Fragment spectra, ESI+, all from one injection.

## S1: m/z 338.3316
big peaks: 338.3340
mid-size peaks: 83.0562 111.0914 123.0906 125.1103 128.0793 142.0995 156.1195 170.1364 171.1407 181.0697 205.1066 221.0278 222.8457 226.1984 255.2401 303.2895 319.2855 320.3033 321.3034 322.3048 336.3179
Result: Losses from the precursor: NH3 to 321.3034. RT = 7.8 min

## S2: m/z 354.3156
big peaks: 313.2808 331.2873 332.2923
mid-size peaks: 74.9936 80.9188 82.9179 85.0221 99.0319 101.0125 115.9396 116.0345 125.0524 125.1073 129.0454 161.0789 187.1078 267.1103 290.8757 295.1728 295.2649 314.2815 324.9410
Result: Unknown. RT = 8.1 min

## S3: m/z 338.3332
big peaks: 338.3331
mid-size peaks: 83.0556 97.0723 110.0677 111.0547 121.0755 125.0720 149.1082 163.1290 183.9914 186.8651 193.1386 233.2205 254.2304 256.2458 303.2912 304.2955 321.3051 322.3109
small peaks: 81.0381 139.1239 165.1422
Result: Losses from the precursor: NH3 to 321.3051. RT = 8.1 min

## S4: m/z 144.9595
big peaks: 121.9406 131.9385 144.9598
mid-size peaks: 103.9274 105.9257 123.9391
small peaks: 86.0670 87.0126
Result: Likely inorganic or metal-containing ion. Confidence 0.80. RT = 8.4 min

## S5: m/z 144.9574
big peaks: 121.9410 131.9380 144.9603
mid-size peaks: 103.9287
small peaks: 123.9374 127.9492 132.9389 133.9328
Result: Likely inorganic or metal-containing ion. Confidence 0.80. RT = 8.5 min

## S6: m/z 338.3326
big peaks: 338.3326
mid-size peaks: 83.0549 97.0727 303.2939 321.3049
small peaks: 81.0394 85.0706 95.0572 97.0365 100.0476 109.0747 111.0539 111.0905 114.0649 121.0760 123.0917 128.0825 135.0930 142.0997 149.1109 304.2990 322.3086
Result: Losses from the precursor: NH3 to 321.3049, H2O + NH3 to 303.2939. RT = 8.2 min

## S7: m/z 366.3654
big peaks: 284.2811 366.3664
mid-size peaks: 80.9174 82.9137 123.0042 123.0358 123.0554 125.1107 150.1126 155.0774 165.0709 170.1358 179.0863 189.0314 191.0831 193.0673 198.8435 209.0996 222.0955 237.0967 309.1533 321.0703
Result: Unassigned. RT = 8.6 min

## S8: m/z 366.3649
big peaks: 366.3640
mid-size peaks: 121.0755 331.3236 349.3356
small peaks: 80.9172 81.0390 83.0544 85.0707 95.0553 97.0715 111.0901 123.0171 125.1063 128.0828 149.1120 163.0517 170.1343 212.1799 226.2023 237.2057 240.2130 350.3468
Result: Losses from the precursor: NH3 to 349.3356. RT = 8.8 min

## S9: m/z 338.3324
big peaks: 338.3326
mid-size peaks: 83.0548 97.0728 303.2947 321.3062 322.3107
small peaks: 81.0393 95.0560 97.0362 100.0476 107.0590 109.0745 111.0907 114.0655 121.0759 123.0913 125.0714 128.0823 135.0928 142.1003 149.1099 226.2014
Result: Losses from the precursor: H2O + NH3 to 303.2947. RT = 8.2 min

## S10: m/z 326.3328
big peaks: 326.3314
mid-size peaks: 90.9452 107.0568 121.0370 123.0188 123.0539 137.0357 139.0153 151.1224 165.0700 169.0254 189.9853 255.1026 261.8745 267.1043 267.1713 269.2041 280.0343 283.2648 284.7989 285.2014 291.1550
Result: Unassigned. RT = 8.6 min

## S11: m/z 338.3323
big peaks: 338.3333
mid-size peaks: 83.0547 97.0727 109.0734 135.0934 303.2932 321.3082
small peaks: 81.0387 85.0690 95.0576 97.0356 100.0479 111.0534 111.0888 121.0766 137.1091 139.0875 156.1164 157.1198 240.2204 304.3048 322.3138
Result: Losses from the precursor: H2O + NH3 to 303.2932. RT = 8.2 min

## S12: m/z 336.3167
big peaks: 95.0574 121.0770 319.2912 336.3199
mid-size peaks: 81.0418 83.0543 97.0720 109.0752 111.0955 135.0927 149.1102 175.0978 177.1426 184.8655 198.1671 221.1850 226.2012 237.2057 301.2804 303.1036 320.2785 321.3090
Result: Unassigned. RT = 7.8 min

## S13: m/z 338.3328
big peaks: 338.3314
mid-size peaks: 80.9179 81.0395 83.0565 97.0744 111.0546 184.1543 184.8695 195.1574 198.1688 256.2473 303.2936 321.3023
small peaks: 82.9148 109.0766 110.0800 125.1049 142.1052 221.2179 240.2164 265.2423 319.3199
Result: Losses from the precursor: H2O + NH3 to 303.2936. RT = 8.1 min

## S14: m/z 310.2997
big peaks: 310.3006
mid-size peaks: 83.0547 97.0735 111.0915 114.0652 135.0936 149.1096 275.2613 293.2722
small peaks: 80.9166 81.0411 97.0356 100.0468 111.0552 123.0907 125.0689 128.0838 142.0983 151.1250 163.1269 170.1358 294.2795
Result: Losses from the precursor: NH3 to 293.2722, H2O + NH3 to 275.2613. RT = 7.7 min

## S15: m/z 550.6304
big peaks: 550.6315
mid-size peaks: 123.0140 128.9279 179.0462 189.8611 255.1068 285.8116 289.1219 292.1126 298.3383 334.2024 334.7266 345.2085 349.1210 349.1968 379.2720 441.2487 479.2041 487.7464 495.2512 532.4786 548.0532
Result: Tentative composition C38H80N+. RT = 8.3 min

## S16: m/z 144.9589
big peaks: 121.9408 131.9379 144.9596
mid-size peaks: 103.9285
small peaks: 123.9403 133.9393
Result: Likely inorganic or metal-containing ion. Confidence 0.80. RT = 8.7 min

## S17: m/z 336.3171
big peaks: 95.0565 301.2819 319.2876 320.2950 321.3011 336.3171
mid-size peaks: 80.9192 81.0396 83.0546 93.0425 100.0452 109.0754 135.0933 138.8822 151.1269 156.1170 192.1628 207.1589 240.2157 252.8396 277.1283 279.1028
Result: Not annotated. RT = 7.8 min

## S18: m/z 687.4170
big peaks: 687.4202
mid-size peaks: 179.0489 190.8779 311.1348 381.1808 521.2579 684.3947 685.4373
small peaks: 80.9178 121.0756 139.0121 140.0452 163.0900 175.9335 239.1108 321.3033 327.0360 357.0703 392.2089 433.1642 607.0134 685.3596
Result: Unknown. RT = 8.9 min

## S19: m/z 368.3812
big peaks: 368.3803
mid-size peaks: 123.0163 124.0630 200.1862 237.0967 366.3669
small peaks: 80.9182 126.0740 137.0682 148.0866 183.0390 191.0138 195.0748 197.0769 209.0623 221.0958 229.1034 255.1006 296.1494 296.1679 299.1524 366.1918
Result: Not annotated. RT = 8.7 min

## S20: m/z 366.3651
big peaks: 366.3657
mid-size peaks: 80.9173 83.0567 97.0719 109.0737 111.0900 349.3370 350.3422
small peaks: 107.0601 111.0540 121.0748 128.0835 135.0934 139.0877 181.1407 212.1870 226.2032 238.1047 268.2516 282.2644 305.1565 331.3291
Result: Losses from the precursor: NH3 to 349.3370. RT = 8.8 min

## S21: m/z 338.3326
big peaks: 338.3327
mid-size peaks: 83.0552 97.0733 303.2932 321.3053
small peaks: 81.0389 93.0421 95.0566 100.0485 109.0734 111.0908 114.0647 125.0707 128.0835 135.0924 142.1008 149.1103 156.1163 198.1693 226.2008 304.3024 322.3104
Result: Losses from the precursor: NH3 to 321.3053, H2O + NH3 to 303.2932. RT = 8.2 min

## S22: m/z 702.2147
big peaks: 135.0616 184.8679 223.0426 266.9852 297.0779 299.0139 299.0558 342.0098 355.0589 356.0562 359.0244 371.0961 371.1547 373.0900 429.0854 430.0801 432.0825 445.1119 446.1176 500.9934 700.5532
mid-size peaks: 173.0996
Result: Formula candidates: C30H35F3N3O13+ (91% of fragment height). RT = 8.4 min

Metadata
Mass spectrometer: maXis
Study design: Evaluation of a fecal sampling kit by LC-MS, comparing swab storage solutions of 95% versus 100% ethanol. Kit components (swabs, solutions) and solvents were run as blanks alongside human fecal swab samples.
Run type: blank
Data set: 20200205 FecalKit LCMS Evaluation
Keywords: fecal, swabs
